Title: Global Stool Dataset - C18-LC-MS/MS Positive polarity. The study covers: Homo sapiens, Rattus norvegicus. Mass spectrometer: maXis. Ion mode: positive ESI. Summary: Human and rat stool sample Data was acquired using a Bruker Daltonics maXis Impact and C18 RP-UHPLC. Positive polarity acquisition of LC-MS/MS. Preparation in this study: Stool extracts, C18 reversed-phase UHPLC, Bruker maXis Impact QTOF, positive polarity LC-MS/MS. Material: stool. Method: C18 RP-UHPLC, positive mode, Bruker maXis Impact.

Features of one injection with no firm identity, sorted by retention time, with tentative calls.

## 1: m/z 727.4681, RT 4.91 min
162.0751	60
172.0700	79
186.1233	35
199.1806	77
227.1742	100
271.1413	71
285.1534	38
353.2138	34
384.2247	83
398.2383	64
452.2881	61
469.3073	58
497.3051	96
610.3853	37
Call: Ranked ion formulas (unconfirmed): C40H63N4O8+, score 0.09. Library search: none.

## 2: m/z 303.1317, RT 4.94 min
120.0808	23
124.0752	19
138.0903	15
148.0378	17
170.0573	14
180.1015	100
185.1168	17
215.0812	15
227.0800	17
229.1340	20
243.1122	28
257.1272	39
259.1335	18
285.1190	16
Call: Precursor loses H2O to 285.1190, CH2O2 to 257.1272, C2H4O2 to 243.1122. Ranked ion formulas (unconfirmed): C11H19N4O6+, score 0.18. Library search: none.

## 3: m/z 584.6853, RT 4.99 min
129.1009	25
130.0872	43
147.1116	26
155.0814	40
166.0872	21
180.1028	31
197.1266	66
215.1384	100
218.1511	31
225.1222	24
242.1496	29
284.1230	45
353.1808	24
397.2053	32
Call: By mass alone: 147.1116 C6H15N2O2+. Formula: undetermined. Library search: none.

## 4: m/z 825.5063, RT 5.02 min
120.0799	10
129.1002	9
155.0818	9	C7H11N2O2+
199.1811	12	C11H23N2O+
227.1774	19	C12H23N2O2+
284.1222	38
369.2098	17
377.0860	9
397.2068	31
486.2543	100
487.2569	27
599.3383	12
623.3718	13
825.5043	13	C39H69N8O11+ precursor
Call: Ion formula probably C39H69N8O11+.

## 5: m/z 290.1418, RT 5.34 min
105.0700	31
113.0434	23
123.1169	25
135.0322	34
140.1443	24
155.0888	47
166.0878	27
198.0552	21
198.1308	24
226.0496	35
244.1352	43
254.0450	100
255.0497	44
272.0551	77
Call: Composition C13H24NO4S+; not identified further. A better scan would help confirm this.

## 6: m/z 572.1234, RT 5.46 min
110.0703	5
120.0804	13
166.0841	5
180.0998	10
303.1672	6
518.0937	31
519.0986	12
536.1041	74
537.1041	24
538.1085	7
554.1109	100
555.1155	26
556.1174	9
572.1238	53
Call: Precursor loses H2O to 554.1109, 2 H2O to 536.1041, 3 H2O to 518.0937. Ranked ion formulas (unconfirmed): C23H27NO14P+, score 0.10. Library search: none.

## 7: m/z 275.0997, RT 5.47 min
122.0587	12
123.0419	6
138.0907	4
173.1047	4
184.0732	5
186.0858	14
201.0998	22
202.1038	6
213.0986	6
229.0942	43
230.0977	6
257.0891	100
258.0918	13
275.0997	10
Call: Precursor loses H2O to 257.0891, CH2O2 to 229.0942, C2H2O3 to 201.0998. Ranked ion formulas (unconfirmed): C9H15N4O6+, score 0.46. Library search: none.

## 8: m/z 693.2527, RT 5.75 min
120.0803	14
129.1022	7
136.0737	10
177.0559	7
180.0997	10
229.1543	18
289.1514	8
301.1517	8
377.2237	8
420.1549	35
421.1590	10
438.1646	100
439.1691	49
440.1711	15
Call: Formula: undetermined. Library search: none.
